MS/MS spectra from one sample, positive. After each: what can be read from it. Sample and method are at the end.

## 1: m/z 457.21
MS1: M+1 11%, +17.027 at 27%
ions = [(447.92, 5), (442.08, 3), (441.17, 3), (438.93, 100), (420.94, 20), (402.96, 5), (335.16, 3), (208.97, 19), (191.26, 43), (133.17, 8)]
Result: Tentative composition C22H33O10+. The call may need more than this one scan. Retention time: 24.3 min. Collision energy 35.

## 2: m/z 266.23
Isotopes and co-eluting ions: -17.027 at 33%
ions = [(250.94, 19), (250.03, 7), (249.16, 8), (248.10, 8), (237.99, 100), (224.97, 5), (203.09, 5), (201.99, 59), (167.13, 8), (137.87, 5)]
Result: Tentative composition C13H32NO4+. The call may need more than this one scan. Retention time: 24.5 min. Collision energy 35.

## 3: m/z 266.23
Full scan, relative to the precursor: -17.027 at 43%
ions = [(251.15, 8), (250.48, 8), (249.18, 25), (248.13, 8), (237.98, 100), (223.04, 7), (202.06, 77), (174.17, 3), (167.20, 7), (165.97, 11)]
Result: Tentative composition C13H32NO4+. The call may need more than this one scan. Retention time: 25.6 min. Collision energy 35.

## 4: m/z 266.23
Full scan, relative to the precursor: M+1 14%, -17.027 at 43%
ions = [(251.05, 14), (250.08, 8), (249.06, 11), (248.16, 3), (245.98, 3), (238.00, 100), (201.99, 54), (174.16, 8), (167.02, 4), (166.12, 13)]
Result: Tentative composition C13H32NO4+. The call may need more than this one scan. Retention time: 26.3 min. Collision energy 35.

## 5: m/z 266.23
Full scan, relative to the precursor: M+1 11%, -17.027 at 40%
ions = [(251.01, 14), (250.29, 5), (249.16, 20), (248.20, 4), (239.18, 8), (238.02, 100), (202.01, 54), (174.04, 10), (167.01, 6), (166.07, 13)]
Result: Tentative composition C13H32NO4+. The call may need more than this one scan. Retention time: 26.3 min. Collision energy 35.

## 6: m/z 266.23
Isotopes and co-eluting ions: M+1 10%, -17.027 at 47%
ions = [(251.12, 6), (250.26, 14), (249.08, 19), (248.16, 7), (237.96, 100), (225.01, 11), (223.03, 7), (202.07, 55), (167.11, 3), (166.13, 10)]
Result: Tentative composition C13H32NO4+. The call may need more than this one scan. Retention time: 26.9 min. Collision energy 35.

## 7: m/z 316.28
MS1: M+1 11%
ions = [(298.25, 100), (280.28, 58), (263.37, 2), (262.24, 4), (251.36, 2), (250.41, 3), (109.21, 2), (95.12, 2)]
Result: Tentative composition C18H38NO3+. The call may need more than this one scan. Retention time: 33.9 min. Collision energy 35.

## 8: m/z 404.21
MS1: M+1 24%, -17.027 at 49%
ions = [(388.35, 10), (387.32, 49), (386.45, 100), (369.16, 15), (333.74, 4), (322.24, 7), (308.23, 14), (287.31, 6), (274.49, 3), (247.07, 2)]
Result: Tentative composition C22H30NO6+. The call may need more than this one scan. Retention time: 36.4 min. Collision energy 35.

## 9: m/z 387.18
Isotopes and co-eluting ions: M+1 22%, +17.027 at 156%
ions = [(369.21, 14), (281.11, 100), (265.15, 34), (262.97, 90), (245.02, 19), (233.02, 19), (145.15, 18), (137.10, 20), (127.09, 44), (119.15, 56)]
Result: Tentative composition C22H27O6+. The call may need more than this one scan. Retention time: 36.4 min. Collision energy 35.

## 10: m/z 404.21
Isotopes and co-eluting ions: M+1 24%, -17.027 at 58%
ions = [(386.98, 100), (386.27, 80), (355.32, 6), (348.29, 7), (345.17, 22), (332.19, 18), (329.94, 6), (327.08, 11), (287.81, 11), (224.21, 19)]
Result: Tentative composition C22H30NO6+. The call may need more than this one scan. Retention time: 36.5 min. Collision energy 35.

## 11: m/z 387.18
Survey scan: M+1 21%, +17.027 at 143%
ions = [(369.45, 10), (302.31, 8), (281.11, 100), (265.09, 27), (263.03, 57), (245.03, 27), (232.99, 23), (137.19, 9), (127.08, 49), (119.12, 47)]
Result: Tentative composition C22H27O6+. The call may need more than this one scan. Retention time: 36.5 min. Collision energy 35.

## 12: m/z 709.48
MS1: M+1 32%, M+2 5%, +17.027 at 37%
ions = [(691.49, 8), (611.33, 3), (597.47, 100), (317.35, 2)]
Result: Tentative composition C38H71NaO8P+. The call may need more than this one scan. Retention time: 38.4 min. Collision energy 35.

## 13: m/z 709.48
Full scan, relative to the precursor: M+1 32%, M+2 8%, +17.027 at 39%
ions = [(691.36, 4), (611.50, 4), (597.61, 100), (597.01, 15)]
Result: Tentative composition C38H71NaO8P+. The call may need more than this one scan. Retention time: 39.6 min. Collision energy 35.

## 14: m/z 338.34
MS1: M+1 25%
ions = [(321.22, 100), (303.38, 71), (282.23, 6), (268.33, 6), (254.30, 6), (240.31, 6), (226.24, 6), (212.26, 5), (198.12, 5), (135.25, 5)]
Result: Tentative composition C22H44NO+. The call may need more than this one scan. Retention time: 40.1 min. Collision energy 35.

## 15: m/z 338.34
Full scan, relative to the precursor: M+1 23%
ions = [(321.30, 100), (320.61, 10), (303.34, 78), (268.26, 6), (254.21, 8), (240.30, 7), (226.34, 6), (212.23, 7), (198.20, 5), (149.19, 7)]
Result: Tentative composition C22H44NO+. The call may need more than this one scan. Retention time: 40.2 min. Collision energy 35.

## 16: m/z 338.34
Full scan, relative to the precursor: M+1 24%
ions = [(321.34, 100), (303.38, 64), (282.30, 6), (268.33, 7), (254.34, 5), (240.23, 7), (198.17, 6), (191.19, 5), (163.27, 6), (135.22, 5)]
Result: Tentative composition C22H44NO+. The call may need more than this one scan. Retention time: 40.3 min. Collision energy 35.

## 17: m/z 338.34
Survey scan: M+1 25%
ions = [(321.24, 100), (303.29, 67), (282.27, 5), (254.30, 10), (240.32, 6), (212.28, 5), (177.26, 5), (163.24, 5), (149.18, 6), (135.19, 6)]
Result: Tentative composition C22H44NO+. The call may need more than this one scan. Retention time: 40.4 min. Collision energy 35.

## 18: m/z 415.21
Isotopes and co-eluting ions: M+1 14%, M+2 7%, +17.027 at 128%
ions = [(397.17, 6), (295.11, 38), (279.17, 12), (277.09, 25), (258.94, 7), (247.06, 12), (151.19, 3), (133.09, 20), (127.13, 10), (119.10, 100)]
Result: Tentative composition C24H31O6+. The call may need more than this one scan. Retention time: 40.4 min. Collision energy 35.

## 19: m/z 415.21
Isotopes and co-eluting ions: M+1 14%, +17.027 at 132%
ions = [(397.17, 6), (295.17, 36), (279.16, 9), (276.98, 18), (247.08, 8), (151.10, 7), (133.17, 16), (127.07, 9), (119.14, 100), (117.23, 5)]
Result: Tentative composition C24H31O6+. The call may need more than this one scan. Retention time: 40.5 min. Collision energy 35.

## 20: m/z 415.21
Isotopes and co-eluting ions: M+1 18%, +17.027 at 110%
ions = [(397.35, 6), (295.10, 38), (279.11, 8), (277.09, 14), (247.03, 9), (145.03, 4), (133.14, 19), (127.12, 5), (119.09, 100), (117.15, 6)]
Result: Tentative composition C24H31O6+. The call may need more than this one scan. Retention time: 40.5 min. Collision energy 35.

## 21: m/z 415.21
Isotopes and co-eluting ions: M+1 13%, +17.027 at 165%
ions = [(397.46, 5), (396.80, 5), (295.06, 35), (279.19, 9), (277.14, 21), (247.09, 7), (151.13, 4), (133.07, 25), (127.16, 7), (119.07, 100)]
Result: Tentative composition C24H31O6+. The call may need more than this one scan. Retention time: 40.6 min. Collision energy 35.

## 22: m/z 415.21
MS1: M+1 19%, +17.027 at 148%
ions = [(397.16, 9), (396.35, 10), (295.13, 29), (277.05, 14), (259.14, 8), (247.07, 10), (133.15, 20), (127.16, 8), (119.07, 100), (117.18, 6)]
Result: Tentative composition C24H31O6+. The call may need more than this one scan. Retention time: 40.6 min. Collision energy 35.

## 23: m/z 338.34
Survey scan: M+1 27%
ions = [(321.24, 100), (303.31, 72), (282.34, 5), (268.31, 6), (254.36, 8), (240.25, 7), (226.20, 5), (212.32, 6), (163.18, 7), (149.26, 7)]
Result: Tentative composition C22H44NO+. The call may need more than this one scan. Retention time: 40.7 min. Collision energy 35.

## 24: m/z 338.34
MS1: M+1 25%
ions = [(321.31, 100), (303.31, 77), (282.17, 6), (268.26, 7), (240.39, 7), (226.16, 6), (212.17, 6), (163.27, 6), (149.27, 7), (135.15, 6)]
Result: Tentative composition C22H44NO+. The call may need more than this one scan. Retention time: 40.8 min. Collision energy 35.

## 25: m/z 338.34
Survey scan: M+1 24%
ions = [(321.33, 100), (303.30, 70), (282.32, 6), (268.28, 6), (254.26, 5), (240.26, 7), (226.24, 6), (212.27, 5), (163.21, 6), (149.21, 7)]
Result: Tentative composition C22H44NO+. The call may need more than this one scan. Retention time: 40.8 min. Collision energy 35.

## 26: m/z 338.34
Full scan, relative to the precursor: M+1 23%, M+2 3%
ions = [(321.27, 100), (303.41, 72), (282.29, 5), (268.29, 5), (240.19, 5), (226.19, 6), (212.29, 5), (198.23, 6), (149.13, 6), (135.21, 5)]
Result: Tentative composition C22H44NO+. The call may need more than this one scan. Retention time: 40.8 min. Collision energy 35.

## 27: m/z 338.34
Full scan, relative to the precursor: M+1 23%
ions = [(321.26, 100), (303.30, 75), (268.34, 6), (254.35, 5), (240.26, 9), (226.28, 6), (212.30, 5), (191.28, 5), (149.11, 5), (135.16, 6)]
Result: Tentative composition C22H44NO+. The call may need more than this one scan. Retention time: 40.9 min. Collision energy 35.

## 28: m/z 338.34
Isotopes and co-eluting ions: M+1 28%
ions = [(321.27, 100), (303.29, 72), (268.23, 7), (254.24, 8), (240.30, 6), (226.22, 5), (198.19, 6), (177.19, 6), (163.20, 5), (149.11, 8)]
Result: Tentative composition C22H44NO+. The call may need more than this one scan. Retention time: 40.9 min. Collision energy 35.

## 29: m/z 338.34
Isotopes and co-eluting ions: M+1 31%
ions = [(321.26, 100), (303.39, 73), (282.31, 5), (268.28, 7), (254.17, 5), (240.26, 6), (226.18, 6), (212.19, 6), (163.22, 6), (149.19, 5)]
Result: Tentative composition C22H44NO+. The call may need more than this one scan. Retention time: 41.1 min. Collision energy 35.

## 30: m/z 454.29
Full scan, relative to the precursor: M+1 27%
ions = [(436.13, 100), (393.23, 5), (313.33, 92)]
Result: Tentative composition C21H45NO7P+. The call may need more than this one scan. Retention time: 41.3 min. Collision energy 35.

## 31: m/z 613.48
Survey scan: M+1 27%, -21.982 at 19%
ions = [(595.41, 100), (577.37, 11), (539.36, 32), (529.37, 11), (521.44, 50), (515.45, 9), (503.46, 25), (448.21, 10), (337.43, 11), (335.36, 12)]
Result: Tentative composition C39H65O5+. The call may need more than this one scan. Retention time: 43.8 min. Collision energy 35.

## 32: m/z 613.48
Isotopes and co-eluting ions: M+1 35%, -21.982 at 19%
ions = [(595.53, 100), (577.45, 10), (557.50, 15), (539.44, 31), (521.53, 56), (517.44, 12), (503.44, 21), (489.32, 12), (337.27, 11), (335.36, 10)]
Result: Tentative composition C39H65O5+. The call may need more than this one scan. Retention time: 43.8 min. Collision energy 35.

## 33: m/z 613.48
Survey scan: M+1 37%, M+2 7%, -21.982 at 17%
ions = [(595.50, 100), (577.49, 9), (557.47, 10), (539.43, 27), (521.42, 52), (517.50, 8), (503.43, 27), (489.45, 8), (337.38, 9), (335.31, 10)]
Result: Tentative composition C39H65O5+. The call may need more than this one scan. Retention time: 43.8 min. Collision energy 35.

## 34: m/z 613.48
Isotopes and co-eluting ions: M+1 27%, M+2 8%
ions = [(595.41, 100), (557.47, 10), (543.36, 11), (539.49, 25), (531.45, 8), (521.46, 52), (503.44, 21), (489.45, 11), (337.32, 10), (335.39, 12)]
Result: Tentative composition C39H65O5+. The call may need more than this one scan. Retention time: 43.8 min. Collision energy 35.

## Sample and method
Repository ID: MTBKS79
